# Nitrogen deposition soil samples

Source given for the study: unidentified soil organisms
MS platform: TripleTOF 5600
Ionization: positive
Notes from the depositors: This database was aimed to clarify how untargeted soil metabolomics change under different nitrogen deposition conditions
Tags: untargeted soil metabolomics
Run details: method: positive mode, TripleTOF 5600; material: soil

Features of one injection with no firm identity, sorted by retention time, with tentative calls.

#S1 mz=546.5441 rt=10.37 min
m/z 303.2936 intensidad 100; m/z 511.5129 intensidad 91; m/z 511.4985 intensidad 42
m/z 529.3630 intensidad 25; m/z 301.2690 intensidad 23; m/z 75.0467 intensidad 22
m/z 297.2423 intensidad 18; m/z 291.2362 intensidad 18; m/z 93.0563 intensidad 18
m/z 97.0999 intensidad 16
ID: By mass alone: 97.0999 C7H13+. No confident formula. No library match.

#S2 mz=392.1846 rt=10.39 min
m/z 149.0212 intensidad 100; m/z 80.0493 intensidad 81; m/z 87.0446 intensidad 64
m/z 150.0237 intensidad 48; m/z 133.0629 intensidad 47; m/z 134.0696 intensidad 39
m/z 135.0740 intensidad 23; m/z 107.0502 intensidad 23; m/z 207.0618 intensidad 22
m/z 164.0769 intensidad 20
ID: By mass alone: 107.0502 C7H7O+, 87.0446 C4H7O2+. No confident formula. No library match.

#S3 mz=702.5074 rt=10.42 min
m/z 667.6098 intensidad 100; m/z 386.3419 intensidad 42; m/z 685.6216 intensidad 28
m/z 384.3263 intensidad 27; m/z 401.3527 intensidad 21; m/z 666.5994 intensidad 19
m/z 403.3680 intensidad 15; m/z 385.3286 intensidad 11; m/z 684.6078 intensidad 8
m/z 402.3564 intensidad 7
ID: Best ion formula, uncertain: C43H69NNaO5+. Another ion of the same compound would help confirm this. Some main peaks are unassigned, so the spectrum may be mixed.

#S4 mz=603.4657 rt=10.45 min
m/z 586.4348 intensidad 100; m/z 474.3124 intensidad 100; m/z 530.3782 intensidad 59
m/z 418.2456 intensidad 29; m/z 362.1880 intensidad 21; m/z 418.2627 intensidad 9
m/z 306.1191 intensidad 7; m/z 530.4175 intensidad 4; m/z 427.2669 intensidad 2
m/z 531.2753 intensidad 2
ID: Best ion formula, uncertain: C36H64N2O3P+. Another ion of the same compound would help confirm this.
Peaks:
- 362.1880: C20H29NO3P+
- 474.3124: C28H45NO3P+
- 530.3782: C32H53NO3P+ (C4H11N lost)
- 586.4348: C36H61NO3P+ (NH3 lost)

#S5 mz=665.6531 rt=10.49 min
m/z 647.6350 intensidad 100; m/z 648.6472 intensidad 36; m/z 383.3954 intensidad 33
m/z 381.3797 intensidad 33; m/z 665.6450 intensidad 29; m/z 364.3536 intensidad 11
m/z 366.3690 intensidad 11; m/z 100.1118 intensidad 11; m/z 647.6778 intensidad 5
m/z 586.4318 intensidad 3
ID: Best ion formula, uncertain: C42H85N2O3+. Another ion of the same compound would help confirm this.

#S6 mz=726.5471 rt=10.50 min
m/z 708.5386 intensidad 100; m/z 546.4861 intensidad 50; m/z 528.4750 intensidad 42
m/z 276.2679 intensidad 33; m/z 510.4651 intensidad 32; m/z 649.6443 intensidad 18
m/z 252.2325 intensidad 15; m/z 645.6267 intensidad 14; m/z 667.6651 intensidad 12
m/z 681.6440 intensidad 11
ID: Probably HexCer 35:3;O3, C41H75NO9, as [M+H]+.
Peaks:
- 252.2325: C16H30NO+
- 276.2679: C19H34N+
- 546.4861: C35H64NO3+
- 708.5386: C41H74NO8+ (H2O lost)

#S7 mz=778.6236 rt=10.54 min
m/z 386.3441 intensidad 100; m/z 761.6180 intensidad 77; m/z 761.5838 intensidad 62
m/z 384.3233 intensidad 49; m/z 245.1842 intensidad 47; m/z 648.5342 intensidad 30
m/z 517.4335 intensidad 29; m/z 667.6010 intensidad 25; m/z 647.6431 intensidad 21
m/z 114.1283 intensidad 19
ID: By mass alone: 114.1283 C7H16N+. No confident formula. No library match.

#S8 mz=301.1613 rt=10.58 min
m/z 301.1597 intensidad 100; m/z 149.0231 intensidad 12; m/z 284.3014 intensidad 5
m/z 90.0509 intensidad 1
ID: Best ion formula, uncertain: C13H26NaO6+. Another ion of the same compound would help confirm this.

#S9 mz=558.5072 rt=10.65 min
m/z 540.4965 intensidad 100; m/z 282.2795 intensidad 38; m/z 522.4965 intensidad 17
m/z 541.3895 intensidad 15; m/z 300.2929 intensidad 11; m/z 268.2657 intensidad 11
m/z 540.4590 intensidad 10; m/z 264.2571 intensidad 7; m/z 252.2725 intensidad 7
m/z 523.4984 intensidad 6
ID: Tentatively the lipid Cer 33:0;O4 (C33H67NO5, [M+H]+).
Peaks:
- 268.2657: C17H34NO+
- 282.2795: C18H36NO+
- 540.4965: C33H66NO4+ (H2O lost)

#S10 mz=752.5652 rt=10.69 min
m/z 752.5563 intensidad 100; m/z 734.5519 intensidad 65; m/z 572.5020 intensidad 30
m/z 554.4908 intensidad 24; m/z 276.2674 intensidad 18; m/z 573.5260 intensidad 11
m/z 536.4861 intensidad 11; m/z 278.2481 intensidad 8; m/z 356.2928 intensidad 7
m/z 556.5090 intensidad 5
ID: Neutral losses: H2O to 734.5519, C6H12O6 to 572.5020. Formula candidates: C43H78NO9+ (score 0.72, explains 94%); C43H79NO7P+ (score 0.17, explains 100%); C50H74NO4+ (score 0.08, explains 100%). If right, neutral C43H77NO9, [M+H]+. Under C43H78NO9+: fragment formulas: 734.5519 C43H76NO8+, 573.5260 C38H69O3+, 572.5020 C37H66NO3+, 556.5090 C37H66NO2+, 554.4908 C37H64NO2+, 356.2928 C24H38NO+, 278.2481 C18H32NO+, 276.2674 C19H34N+. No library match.

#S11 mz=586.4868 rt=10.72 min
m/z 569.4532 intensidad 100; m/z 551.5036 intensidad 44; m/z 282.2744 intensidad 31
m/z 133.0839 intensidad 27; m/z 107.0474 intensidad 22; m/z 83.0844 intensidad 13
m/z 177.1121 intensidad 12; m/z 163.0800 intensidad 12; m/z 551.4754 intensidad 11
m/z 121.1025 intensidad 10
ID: By mass alone: 121.1025 C9H13+, 83.0844 C6H11+. No confident formula. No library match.

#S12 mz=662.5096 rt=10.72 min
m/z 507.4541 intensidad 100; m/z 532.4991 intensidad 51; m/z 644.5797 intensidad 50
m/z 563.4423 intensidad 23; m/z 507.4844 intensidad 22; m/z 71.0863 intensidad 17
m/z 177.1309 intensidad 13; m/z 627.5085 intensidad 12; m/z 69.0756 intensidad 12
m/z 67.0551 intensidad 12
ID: By mass alone: 71.0863 C5H11+, 67.0551 C5H7+. No confident formula. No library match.

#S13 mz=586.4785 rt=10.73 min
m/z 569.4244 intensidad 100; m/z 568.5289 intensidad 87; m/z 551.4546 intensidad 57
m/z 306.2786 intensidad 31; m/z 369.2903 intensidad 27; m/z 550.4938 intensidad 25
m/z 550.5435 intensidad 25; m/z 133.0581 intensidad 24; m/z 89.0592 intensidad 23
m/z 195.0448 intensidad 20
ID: By mass alone: 89.0592 C4H9O2+. No confident formula. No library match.

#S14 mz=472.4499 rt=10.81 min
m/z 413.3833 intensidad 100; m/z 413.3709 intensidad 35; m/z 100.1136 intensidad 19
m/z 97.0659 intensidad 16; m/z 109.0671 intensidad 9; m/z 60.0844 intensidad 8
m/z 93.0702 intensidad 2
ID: By mass alone: 100.1136 C6H14N+, 97.0659 C6H9O+. No confident formula. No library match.

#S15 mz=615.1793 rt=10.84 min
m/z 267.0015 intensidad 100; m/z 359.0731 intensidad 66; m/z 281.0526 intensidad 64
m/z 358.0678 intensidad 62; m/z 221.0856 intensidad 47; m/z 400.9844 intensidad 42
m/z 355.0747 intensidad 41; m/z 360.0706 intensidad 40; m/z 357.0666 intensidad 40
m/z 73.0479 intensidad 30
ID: Reads as siloxane background ion.

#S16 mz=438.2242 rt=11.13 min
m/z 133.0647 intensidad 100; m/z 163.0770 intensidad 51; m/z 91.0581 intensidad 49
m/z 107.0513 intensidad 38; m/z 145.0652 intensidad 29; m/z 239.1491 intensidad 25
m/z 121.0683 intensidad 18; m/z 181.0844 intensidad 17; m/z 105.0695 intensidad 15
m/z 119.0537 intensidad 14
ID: Best ion formula, uncertain: C26H32NO5+.
Peaks:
- 105.0695: C8H9+
- 133.0647: C9H9O+
- 145.0652: C10H9O+
- 163.0770: C10H11O2+
- 181.0844: C10H13O3+

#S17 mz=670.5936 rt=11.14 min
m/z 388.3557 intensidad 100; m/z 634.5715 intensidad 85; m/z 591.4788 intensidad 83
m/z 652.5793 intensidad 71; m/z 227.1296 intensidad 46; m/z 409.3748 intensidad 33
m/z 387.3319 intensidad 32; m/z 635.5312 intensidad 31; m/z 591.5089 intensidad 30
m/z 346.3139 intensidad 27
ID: Best ion formula, uncertain: C40H80NO6+. Another ion of the same compound would help confirm this.

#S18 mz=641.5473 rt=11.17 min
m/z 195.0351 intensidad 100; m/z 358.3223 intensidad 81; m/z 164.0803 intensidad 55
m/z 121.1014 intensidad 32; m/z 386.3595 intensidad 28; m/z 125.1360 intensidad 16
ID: Best ion formula, uncertain: C38H74NO6+. What was isolated is the M+1 isotope of that ion.

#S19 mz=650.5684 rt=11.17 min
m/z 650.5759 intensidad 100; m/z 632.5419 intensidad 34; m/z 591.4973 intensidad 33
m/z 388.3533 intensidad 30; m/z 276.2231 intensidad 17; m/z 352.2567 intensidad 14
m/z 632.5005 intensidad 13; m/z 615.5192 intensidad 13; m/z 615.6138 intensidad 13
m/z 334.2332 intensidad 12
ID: Best ion formula, uncertain: C40H76NO5+. This scan alone may not settle the call.

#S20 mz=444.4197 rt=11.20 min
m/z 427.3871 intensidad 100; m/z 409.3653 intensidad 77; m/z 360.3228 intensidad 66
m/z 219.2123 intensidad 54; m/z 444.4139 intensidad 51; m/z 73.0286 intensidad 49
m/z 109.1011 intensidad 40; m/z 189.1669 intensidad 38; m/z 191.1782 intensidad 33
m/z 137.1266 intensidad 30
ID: By mass alone: 109.1011 C8H13+, 73.0286 C3H5O2+. No confident formula. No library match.

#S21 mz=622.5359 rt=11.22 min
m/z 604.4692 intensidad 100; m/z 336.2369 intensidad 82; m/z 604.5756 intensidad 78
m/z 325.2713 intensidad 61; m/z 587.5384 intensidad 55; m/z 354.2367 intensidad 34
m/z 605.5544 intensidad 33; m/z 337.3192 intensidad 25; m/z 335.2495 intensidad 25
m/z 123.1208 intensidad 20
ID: Best ion formula, uncertain: C38H72NO5+. This scan alone may not settle the call.

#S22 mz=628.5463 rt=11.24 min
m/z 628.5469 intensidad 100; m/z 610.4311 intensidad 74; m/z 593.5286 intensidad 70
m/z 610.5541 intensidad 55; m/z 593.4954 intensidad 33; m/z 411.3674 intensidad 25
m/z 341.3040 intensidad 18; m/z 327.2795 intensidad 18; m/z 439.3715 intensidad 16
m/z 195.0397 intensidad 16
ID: Best ion formula, uncertain: C37H74NO6+. This scan alone may not settle the call.

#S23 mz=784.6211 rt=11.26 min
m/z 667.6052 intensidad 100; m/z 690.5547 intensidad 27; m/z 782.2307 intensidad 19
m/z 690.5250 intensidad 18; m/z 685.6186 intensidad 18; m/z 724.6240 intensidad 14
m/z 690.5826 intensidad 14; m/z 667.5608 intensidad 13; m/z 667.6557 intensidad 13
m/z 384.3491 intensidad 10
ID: Best ion formula, uncertain: C45H87NO7P+.
Peaks:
- 384.3491: C23H46NO3+
- 667.6557: C43H87O4+
- 685.6186: C45H81O4+ (H6NO3P lost)
- 690.5547: C42H77NO4P+ (C3H10O3 lost)
- 690.5826: C39H81NO6P+ (C6H6O lost)

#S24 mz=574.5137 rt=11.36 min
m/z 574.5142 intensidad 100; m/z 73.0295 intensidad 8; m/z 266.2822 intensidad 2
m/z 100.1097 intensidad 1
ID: Probably Cer 35:1;O2, C35H69NO3, as [M+Na]+. Another ion of the same compound would help confirm this.
Peaks:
- 73.0295: C3H5O2+
- 266.2822: C18H36N+
- 574.5142: C35H69NNaO3+ (precursor)

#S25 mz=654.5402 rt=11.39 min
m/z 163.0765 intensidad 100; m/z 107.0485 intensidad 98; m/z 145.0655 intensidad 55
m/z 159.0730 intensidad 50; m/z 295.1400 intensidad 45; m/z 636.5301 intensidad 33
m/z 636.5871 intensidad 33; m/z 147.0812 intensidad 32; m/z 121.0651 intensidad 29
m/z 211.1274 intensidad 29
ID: Neutral losses: H2O to 636.5301. No confident formula. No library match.

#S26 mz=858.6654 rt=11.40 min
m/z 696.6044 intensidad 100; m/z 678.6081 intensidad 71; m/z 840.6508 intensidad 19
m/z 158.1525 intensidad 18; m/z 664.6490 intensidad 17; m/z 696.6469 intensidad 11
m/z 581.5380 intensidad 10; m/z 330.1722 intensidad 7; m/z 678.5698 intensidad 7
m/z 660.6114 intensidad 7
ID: Neutral losses: H2O to 840.6508, C6H12O6 to 678.6081. No confident formula. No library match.

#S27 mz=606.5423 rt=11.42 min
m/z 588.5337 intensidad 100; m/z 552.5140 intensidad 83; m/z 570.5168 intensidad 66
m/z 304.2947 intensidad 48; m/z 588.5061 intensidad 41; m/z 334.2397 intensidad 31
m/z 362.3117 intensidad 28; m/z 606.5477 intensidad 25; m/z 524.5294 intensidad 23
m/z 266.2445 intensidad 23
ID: Best ion formula, uncertain: C38H72NO4+. This scan alone may not settle the call.

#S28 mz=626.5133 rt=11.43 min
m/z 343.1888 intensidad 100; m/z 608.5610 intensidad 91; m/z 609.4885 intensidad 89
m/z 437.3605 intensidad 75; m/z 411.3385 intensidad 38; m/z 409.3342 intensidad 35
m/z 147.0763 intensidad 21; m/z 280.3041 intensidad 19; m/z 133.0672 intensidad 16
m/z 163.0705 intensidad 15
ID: Neutral losses: NH3 to 609.4885. No confident formula. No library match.

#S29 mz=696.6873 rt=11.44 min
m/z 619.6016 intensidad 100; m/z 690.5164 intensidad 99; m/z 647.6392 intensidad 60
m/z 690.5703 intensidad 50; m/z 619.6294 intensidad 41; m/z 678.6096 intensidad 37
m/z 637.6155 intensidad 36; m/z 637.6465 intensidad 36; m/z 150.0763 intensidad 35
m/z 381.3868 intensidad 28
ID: Best ion formula, uncertain: C44H90NO4+.
Peaks:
- 150.0763: C5H12NO4+
- 619.6016: C41H79O3+ (C3H11NO lost)
- 637.6155: C41H81O4+ (C3H9N lost)
- 637.6465: C42H85O3+ (C2H5NO lost)
- 647.6392: C43H83O3+ (CH7NO lost)

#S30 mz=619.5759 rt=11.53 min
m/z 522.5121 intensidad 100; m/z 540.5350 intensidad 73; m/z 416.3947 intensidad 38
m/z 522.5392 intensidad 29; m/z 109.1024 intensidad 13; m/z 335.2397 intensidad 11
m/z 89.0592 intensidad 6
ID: Tentatively the lipid Cer 37:2;O2 (C37H71NO3, [M+CH3CN+H]+). Another ion of the same compound would help confirm this.
Peaks:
- 109.1024: C8H13+
- 540.5350: C34H70NO3+ (C5H5N lost)

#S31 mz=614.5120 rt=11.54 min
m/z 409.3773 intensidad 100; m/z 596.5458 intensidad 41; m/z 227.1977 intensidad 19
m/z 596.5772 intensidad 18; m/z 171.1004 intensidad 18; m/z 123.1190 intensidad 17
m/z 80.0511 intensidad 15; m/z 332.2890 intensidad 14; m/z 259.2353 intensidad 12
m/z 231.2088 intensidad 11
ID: Best ion formula, uncertain: C39H68NO4+. Some main peaks are unassigned, so the spectrum may be mixed.

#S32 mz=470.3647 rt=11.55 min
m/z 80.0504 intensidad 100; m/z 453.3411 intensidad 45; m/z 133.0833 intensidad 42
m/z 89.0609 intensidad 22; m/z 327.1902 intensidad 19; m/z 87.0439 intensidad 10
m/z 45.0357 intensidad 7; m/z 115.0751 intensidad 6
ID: Neutral losses: NH3 to 453.3411. By mass alone: 89.0609 C4H9O2+, 87.0439 C4H7O2+, 80.0504 C5H6N+. No confident formula. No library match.

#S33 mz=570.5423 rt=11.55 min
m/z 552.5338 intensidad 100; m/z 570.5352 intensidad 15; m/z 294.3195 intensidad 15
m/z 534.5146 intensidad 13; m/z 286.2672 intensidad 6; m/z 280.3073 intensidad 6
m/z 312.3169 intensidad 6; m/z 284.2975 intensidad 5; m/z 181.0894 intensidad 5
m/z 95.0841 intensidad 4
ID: Tentatively the lipid Cer 35:0;O3 (C35H71NO4, [M+H]+).
Peaks:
- 284.2975: C18H38NO+
- 552.5338: C35H70NO3+ (H2O lost)

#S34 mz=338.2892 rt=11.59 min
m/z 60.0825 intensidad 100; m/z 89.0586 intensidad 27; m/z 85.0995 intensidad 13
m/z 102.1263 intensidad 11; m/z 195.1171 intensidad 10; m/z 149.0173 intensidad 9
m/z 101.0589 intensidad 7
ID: By mass alone: 102.1263 C6H16N+, 89.0586 C4H9O2+. No confident formula. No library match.
